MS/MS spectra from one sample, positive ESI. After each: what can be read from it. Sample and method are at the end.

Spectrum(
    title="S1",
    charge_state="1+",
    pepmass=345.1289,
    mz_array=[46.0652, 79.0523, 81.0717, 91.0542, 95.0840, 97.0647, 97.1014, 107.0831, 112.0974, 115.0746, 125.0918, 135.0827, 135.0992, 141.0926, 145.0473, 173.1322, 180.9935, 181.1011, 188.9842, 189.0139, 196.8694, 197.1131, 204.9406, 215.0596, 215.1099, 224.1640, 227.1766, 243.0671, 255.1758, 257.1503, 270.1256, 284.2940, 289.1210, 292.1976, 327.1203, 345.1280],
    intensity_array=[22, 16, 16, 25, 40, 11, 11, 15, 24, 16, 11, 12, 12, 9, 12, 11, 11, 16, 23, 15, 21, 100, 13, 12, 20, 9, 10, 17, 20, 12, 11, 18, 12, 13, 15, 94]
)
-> Low-mass fragments fit 173.1322 C13H17+, 97.1014 C7H13+, 97.0647 C6H9O+, 91.0542 C7H7+, 46.0652 C2H8N+.

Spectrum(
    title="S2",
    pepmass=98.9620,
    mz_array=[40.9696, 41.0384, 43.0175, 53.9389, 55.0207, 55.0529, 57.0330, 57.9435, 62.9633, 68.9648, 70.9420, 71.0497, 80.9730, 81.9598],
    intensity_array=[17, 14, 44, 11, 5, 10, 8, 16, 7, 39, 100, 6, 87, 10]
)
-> Likely inorganic or metal-containing ion.

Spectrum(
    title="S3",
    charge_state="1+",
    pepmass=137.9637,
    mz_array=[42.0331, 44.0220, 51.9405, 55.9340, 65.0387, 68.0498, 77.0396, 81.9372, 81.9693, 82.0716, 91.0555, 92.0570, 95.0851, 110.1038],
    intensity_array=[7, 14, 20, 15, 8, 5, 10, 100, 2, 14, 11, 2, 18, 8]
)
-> Unassigned.

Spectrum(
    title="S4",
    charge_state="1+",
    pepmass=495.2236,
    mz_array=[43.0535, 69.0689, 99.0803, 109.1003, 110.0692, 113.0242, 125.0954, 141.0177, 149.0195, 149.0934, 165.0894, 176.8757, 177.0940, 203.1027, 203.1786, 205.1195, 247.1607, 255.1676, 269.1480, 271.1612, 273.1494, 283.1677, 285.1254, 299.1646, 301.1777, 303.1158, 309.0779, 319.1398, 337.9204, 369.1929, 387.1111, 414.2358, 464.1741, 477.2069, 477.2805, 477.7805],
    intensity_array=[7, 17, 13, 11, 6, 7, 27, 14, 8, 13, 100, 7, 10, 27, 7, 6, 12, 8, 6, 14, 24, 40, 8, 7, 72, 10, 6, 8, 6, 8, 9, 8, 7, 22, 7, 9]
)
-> Low-mass fragments fit 99.0803 C6H11O+, 43.0535 C3H7+.

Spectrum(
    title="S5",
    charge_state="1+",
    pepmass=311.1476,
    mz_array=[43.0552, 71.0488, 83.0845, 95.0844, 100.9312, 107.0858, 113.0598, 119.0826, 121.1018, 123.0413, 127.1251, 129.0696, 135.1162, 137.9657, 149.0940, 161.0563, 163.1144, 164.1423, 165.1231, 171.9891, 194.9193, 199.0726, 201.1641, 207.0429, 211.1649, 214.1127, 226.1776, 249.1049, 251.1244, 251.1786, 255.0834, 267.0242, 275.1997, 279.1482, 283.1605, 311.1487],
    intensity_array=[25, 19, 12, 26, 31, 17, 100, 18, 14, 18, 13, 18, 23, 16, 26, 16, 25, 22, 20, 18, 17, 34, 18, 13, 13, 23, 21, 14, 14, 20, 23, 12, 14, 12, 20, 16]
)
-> Neutral losses: C6H10O5 to 149.0940, C6H8O6 to 135.1162. Low-mass fragments fit 165.1231 C6H17N2O3+, 164.1423 C11H18N+, 135.1162 C10H15+, 129.0696 C10H9+, 113.0598 C6H9O2+, 107.0858 C8H11+, 71.0488 C4H7O+.

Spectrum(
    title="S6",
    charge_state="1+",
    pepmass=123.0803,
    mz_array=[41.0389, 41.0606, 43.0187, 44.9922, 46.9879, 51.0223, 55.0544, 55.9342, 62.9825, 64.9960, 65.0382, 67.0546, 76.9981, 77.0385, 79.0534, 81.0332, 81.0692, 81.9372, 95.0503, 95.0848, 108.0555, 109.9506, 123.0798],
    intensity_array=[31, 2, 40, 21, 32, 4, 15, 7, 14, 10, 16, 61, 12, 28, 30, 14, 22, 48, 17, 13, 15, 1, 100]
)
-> Likely formula C8H10O ([M+H]+, ion C8H11O+).
Peak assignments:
  41.0389 = C3H5+ (C5H6O lost)
  43.0187 = C2H3O+ (C6H8 lost)
  51.0223 = C4H3+ (C4H8O lost)
  55.0544 = C4H7+ (C4H4O lost)
  65.0382 = C5H5+ (C3H6O lost)
  67.0546 = C5H7+ (C3H4O lost)
  77.0385 = C6H5+ (C2H6O lost)
  79.0534 = C6H7+ (C2H4O lost)
  81.0332 = C5H5O+ (C3H6 lost)
  81.0692 = C6H9+ (C2H2O lost)
  95.0848 = C7H11+ (CO lost)
  123.0798 = precursor

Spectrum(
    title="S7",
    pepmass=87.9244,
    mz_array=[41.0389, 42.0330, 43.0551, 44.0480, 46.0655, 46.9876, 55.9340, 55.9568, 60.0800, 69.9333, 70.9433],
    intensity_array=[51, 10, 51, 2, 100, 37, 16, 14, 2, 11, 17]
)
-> No annotation.

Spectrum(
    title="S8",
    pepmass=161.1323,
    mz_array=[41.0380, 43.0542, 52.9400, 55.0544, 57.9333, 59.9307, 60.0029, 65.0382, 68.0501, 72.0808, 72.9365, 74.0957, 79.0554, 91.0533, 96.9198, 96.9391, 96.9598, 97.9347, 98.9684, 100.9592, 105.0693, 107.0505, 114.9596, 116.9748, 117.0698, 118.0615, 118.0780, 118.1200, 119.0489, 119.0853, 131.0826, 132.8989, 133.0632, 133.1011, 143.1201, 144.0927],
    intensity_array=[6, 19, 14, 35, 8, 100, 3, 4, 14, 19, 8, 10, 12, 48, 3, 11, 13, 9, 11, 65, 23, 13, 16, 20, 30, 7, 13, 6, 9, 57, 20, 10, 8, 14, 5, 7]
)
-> Best ion formula, uncertain: C12H17+. Some main peaks are unassigned, so the spectrum may be mixed.

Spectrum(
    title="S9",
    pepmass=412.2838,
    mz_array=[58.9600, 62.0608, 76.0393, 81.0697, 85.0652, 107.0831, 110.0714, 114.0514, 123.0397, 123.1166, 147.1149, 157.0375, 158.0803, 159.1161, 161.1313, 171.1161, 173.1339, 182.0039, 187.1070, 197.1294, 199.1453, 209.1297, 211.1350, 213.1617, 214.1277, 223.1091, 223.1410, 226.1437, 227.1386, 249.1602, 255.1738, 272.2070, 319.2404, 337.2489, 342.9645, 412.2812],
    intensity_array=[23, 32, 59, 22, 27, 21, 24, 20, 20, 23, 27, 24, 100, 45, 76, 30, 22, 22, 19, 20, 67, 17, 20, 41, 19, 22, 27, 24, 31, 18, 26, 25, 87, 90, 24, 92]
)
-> The ion is C26H38NO3+.

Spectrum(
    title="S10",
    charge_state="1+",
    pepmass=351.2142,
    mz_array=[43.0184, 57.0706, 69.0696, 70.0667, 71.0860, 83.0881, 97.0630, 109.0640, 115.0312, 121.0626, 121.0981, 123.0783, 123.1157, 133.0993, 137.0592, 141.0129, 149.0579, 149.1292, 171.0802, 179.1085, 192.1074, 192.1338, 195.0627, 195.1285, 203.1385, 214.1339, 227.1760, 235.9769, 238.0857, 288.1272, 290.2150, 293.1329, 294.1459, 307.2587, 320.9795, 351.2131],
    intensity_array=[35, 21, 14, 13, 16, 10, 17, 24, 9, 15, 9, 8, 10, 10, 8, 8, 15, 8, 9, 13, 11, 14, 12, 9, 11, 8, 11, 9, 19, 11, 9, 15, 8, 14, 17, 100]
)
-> Low-mass fragments fit 71.0860 C5H11+, 69.0696 C5H9+, 43.0184 C2H3O+.

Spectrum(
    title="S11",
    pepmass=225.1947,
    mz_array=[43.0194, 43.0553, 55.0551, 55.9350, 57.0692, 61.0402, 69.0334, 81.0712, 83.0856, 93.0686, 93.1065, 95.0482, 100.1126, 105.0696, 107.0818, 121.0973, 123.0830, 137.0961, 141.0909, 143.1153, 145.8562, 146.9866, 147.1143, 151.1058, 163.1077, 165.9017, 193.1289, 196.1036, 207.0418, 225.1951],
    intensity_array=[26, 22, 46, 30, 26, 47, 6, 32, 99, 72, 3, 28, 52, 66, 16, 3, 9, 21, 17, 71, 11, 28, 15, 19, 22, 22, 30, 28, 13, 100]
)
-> Low-mass fragments fit 137.0961 C9H13O+, 83.0856 C6H11+, 69.0334 C4H5O+, 57.0692 C4H9+.

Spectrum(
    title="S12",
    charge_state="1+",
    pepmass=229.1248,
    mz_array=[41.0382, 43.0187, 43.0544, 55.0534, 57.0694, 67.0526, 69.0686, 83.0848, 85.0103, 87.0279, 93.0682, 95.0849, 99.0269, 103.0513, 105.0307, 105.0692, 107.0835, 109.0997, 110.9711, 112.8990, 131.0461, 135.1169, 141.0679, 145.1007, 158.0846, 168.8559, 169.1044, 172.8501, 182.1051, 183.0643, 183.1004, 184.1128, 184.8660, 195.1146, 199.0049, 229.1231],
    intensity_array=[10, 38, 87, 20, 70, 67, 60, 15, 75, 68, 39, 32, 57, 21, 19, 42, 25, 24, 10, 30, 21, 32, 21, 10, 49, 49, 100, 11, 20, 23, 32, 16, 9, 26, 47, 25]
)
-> Best ion formula, uncertain: C12H21O2S+.

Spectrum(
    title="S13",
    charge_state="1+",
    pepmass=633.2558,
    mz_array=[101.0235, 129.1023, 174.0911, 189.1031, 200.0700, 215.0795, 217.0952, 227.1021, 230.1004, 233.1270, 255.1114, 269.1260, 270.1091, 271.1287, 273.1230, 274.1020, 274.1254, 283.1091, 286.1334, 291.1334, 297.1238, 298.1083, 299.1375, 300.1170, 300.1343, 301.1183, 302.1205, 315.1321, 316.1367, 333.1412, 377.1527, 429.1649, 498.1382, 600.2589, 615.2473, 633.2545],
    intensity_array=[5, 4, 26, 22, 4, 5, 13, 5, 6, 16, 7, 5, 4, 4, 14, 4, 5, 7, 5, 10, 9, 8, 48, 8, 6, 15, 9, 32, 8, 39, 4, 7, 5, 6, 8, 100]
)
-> Best ion formula, uncertain: C33H37N4O9+. The call may need more than this one scan.
Peak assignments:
  101.0235 = C4H5O3+
  129.1023 = C6H13N2O+
  174.0911 = C11H12NO+
  200.0700 = C12H10NO2+
  227.1021 = C10H15N2O4+
  230.1004 = C8H14N4O4+•
  233.1270 = C13H17N2O2+
  255.1114 = C15H15N2O2+
  269.1260 = C13H19NO5+•
  271.1287 = C12H19N2O5+
  273.1230 = C15H17N2O3+
  274.1020 = C10H16N3O6+
  283.1091 = C19H13N3+•
  286.1334 = C19H16N3+
  291.1334 = C15H19N2O4+
  297.1238 = C17H17N2O3+
  298.1083 = C20H14N2O+•
  299.1375 = C17H19N2O3+
  300.1343 = C16H18N3O3+
  301.1183 = C16H17N2O4+
  302.1205 = C11H18N4O6+•
  315.1321 = C17H19N2O4+
  333.1412 = C14H23NO8+•
  377.1527 = C27H21O2+
  429.1649 = C22H25N2O7+
  633.2545 = precursor

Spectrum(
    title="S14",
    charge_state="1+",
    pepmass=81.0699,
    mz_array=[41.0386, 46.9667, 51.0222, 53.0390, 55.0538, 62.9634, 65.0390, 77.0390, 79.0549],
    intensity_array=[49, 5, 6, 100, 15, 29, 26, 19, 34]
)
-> Best ion formula, uncertain: C6H9+.
Peak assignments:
  41.0386 = C3H5+ (C3H4 lost)
  51.0222 = C4H3+ (C2H6 lost)
  53.0390 = C4H5+ (C2H4 lost)
  55.0538 = C4H7+ (C2H2 lost)
  65.0390 = C5H5+ (CH4 lost)

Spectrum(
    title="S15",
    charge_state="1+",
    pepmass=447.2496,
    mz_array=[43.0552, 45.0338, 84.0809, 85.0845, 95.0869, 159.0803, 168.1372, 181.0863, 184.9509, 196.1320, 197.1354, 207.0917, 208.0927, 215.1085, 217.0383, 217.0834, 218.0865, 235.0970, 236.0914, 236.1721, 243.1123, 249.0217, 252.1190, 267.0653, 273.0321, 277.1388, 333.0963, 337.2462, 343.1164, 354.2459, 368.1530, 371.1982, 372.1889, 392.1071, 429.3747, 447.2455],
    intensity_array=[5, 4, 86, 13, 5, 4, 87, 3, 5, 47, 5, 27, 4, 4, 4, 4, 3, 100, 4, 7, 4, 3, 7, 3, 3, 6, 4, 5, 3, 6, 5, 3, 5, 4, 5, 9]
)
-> Likely CCCCC(=O)NC1(C(=O)NCc2ccc(-c3ccccc3-c3nn[nH]n3)cc2)CCCC1 (C25H30N6O2, [M+H]+).
Chance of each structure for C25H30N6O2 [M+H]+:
  73% CCCCC(=O)NC1(C(=O)NCc2ccc(-c3ccccc3-c3nn[nH]n3)cc2)CCCC1
  27% not listed
Peak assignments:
  84.0809 = C5H10N+
  159.0803 = C11H11O+
  168.1372 = C10H18NO+ (piece *C1(NC(=O)CCCC)CCCC1)
  196.1320 = C11H18NO2+ (piece *C(=O)C1(NC(=O)CCCC)CCCC1)
  207.0917 = C14H11N2+
  235.0970 = C14H11N4+ (piece *Cc1ccc(-c2ccccc2-c2nn[nH]n2)cc1)
  447.2455 = precursor

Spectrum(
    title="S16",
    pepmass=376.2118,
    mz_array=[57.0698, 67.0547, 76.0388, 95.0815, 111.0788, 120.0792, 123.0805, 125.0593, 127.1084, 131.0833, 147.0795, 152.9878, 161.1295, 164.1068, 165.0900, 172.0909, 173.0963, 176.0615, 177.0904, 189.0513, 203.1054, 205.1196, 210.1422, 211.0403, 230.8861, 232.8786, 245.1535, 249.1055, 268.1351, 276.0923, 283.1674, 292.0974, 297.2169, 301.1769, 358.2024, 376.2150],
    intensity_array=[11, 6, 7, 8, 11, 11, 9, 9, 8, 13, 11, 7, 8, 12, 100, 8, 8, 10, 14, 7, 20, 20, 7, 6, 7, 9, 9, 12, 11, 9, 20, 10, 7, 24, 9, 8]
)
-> Best ion formula, uncertain: C21H30NO5+.
Peak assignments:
  57.0698 = C4H9+
  67.0547 = C5H7+
  76.0388 = C2H6NO2+
  123.0805 = C8H11O+
  125.0593 = C7H9O2+
  147.0795 = C10H11O+
  164.1068 = C10H14NO+
  165.0900 = C10H13O2+
  173.0963 = C12H13O+
  176.0615 = C14H8+•
  177.0904 = C11H13O2+
  203.1054 = C13H15O2+
  245.1535 = C16H21O2+
  376.2150 = precursor

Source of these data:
Sample origin: Homo sapiens
Instrument: 6545 Q-TOF LC/MS
Dataset: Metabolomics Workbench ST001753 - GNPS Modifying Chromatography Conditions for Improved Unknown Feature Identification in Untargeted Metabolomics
